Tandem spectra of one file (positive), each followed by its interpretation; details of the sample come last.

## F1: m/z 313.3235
313.322/100 precursor, 268.264/84 C17H34NO+, 269.265/22, 196.135/11, 199.134/10,
311.196/8, 311.137/3, 178.091/2
Call: Likely formula C19H40N2O ([M+H]+, ion C19H41N2O+). A better scan would help confirm this. Observed at 5.3 min.
Chance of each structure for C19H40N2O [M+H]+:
- 0.34 N-[3-(dimethylamino)propyl]tetradecanamide, CCCCCCCCCCCCCC(=O)NCCCN(C)C
- 0.08 N-[2-(dimethylamino)ethyl]pentadecanamide, CCCCCCCCCCCCCCC(=O)NCCN(C)C
- 0.03 N-[3-(dimethylamino)propyl]-2-hexyloctanamide, CCCCCCC(CCCCCC)C(=O)NCCCN(C)C
- 0.03 N-[2-(dimethylamino)ethyl]-N-methyltetradecanamide, CCCCCCCCCCCCCC(=O)N(C)CCN(C)C
- 0.52 not listed

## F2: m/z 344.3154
308.295/100 C20H38NO+, 326.308/39, 344.319/37 precursor, 309.294/19, 226.234/10,
306.278/9, 341.143/9, 327.318/6, 194.161/6, 253.194/6,
266.281/6, 172.119/6, 305.106/6, 323.106/6, 190.951/5,
342.292/5, 325.252/4, 240.228/4, 326.250/4, 306.866/3,
302.176/3, 225.226/3
Call: Likely formula C20H41NO3 ([M+H]+, ion C20H42NO3+). A better scan would help confirm this. Observed at 5.4 min.

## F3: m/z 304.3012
304.300/100 precursor, 91.053/25 C7H7+, 136.111/12 C9H14N+, 212.236/11 C14H30N+, 99.121/8,
123.078/6, 92.060/6, 289.145/5, 285.151/5, 208.959/5,
272.096/5, 169.082/3, 244.232/3
Call: Likely formula C21H38N ([M]+, ion C21H38N+). A better scan would help confirm this. Observed at 5.4 min.
Chance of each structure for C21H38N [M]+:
- 0.30 Benzododecinium, CCCCCCCCCCCC[N+](C)(C)Cc1ccccc1
- 0.05 benzyl-dodecan-2-yl-dimethylazanium, CCCCCCCCCCC(C)[N+](C)(C)Cc1ccccc1
- 0.65 not listed

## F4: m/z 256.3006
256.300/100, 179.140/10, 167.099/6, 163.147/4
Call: Ion formula probably C17H38N+. Observed at 5.4 min.

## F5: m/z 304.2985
304.301/100 precursor, 91.055/18 C7H7+, 212.235/8, 136.112/5 C9H14N+, 172.950/4,
285.144/3, 154.934/3, 267.149/3, 243.093/1
Call: Composition C21H38N+; not identified further. A better scan would help confirm this. Observed at 5.4 min.

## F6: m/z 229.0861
229.086/100 precursor, 151.039/16 C8H7O3+, 193.129/5, 108.999/4, 220.022/2,
211.091/2, 105.032/1 C7H5O+
Call: Tentatively oxybenzone, COc1ccc(C(=O)c2ccccc2)c(O)c1 or a related isomer (C14H12O3, [M+H]+). Observed at 5.4 min.
Chance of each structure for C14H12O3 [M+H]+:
- 0.49 oxybenzone, COc1ccc(C(=O)c2ccccc2)c(O)c1
- 0.04 (2-hydroxy-5-methoxyphenyl)-phenylmethanone, COc1ccc(O)c(C(=O)c2ccccc2)c1
- 0.04 (4-hydroxy-3-methoxyphenyl)-phenylmethanone, COc1cc(C(=O)c2ccccc2)ccc1O
- 0.03 (2,3-dihydroxy-4-methylphenyl)-phenylmethanone, Cc1ccc(C(=O)c2ccccc2)c(O)c1O
- 0.40 not listed

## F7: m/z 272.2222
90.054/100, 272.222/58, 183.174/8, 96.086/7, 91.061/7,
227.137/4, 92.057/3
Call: Composition C15H30NO3+; not identified further. A better scan would help confirm this. Observed at 5.7 min.

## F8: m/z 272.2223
90.055/100 C3H8NO2+, 272.222/98 precursor, 184.174/6, 183.178/5, 91.058/4,
114.101/3
Call: Likely formula C15H29NO3 ([M+H]+, ion C15H30NO3+). A better scan would help confirm this. Observed at 5.7 min.
Chance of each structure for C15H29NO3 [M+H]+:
- 0.26 N-Dodecanoyl-N-methylglycine, CCCCCCCCCCCC(=O)N(C)CC(=O)O
- 0.04 2-(dodecanoylamino)propanoic acid, CCCCCCCCCCCC(=O)NC(C)C(=O)O
- 0.03 3-(dodecanoylamino)propanoic acid, CCCCCCCCCCCC(=O)NCCC(=O)O
- 0.67 not listed

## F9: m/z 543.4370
272.221/100 C15H30NO3+, 273.224/26, 90.054/23 C3H8NO2+, 274.225/8, 176.124/5,
115.074/4 C6H11O2+, 455.175/4, 540.354/4, 175.107/4 C7H15N2O3+, 269.114/4,
310.176/4, 427.260/4, 133.079/3, 263.239/3, 371.233/3,
360.230/3, 344.261/3, 197.085/3, 299.923/3, 349.170/3,
183.177/2, 486.298/2
Call: Ion formula probably C30H59N2O6+. This ion alone may not settle the call. Observed at 5.8 min.

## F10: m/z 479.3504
296.295/100 C19H38NO+, 479.354/85 precursor, 297.300/27, 423.182/5, 406.160/5,
89.059/4, 169.131/4, 360.260/3, 211.141/3, 298.300/3,
255.121/3, 177.106/3, 227.148/3, 184.056/3, 90.061/3,
176.113/3, 446.324/3, 239.148/2, 351.130/2, 449.190/2,
241.028/2, 359.247/2, 376.191/2, 211.042/2, 332.283/2,
285.169/2, 295.202/2
Call: Tentatively CCCCCCCCCCCCCCCC(=O)NCCC[N+](C)(C)CC(O)CS(=O)(=O)[O-] or a related isomer (C24H50N2O5S, [M+H]+). Observed at 5.8 min.
Chance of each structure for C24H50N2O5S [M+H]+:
- 0.68 CCCCCCCCCCCCCCCC(=O)NCCC[N+](C)(C)CC(O)CS(=O)(=O)[O-]
- 0.32 not listed

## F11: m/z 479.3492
296.295/100 C19H38NO+, 479.353/70 precursor, 297.298/10, 177.117/5, 184.060/4 C8H10NO4+,
283.184/4, 296.119/4, 477.233/3, 458.142/3, 454.200/3,
316.190/3, 206.044/3, 442.318/3, 428.191/2, 134.084/2,
238.945/2, 355.172/2, 235.128/2
Call: [M+H]+ of C24H50N2O5S; probably CCCCCCCCCCCCCCCC(=O)NCCC[N+](C)(C)CC(O)CS(=O)(=O)[O-] or a near isomer. Observed at 5.8 min.
Chance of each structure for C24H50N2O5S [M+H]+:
- 0.76 CCCCCCCCCCCCCCCC(=O)NCCC[N+](C)(C)CC(O)CS(=O)(=O)[O-]
- 0.24 not listed

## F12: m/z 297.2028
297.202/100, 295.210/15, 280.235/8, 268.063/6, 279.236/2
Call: Composition C15H30NaO4+; not identified further. This ion alone may not settle the call. Observed at 5.8 min.

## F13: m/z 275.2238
257.212/100 C15H29O3+, 258.214/42, 183.173/38 C12H23O+, 184.177/17, 259.215/17,
90.054/17, 259.134/16, 201.182/13, 220.213/12, 234.143/7,
259.069/4, 206.187/4
Call: A weak lead: MG 12:0, C15H30O4, [M+H]+. A better scan would help confirm this. Observed at 5.8 min.

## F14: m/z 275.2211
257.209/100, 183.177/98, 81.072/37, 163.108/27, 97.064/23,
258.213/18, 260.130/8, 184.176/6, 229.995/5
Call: Composition C15H31O4+; not identified further. A better scan would help confirm this. Much of the strong signal is not assigned to this ion. Observed at 5.8 min.

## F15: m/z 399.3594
296.294/100 C19H38NO+, 399.355/17 precursor, 297.299/16, 298.302/3, 239.235/2,
357.149/2
Call: [M+H]+ of C23H46N2O3; probably pendecamaine, CCCCCCCCCCCCCCCC(=O)NCCC[N+](C)(C)CC(=O)[O-] or a near isomer. Likely class: Carboxylic acids and derivatives. Observed at 5.8 min.
Chance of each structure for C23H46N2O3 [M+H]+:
- 0.80 pendecamaine, CCCCCCCCCCCCCCCC(=O)NCCC[N+](C)(C)CC(=O)[O-]
- 0.20 not listed

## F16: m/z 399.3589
296.296/100 C19H38NO+, 399.362/27 precursor, 297.298/17, 211.037/2, 353.128/2,
375.162/2
Call: [M+H]+ of C23H46N2O3; probably pendecamaine, CCCCCCCCCCCCCCCC(=O)NCCC[N+](C)(C)CC(=O)[O-] or a near isomer. Observed at 5.9 min.
Chance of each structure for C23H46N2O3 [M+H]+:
- 0.80 pendecamaine, CCCCCCCCCCCCCCCC(=O)NCCC[N+](C)(C)CC(=O)[O-]
- 0.20 not listed

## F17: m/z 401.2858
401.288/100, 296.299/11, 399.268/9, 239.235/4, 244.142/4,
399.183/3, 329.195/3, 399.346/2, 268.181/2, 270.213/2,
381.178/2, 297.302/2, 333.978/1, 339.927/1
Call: Ion formula probably C20H42NaO6+. This ion alone may not settle the call. Observed at 5.9 min.

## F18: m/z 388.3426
388.342/100 precursor, 283.263/45 C18H35O2+, 132.101/18 C6H14NO2+, 284.268/12, 114.089/2,
133.107/2, 134.103/2, 88.076/1, 233.116/1, 245.071/1,
283.052/1, 301.253/1
Call: [M+H]+ of C22H45NO4; probably 2-[bis(2-hydroxyethyl)amino]ethyl hexadecanoate, CCCCCCCCCCCCCCCC(=O)OCCN(CCO)CCO or a near isomer. Likely class: Fatty Acyls. Observed at 5.9 min.
Chance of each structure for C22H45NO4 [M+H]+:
- 0.71 2-[bis(2-hydroxyethyl)amino]ethyl hexadecanoate, CCCCCCCCCCCCCCCC(=O)OCCN(CCO)CCO
- 0.29 not listed

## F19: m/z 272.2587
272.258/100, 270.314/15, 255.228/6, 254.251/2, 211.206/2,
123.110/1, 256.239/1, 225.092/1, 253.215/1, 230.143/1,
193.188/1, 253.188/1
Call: Composition C16H34NO2+; not identified further. A better scan would help confirm this. Observed at 6.1 min.

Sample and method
Sample origin: Homo sapiens
Mass spectrometer: maXis
Preparation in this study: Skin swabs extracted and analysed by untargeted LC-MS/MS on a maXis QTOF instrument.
Run details: clinical group: healthy; material: skin swab
Title: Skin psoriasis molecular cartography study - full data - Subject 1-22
Keywords: Skin, Psoriasis
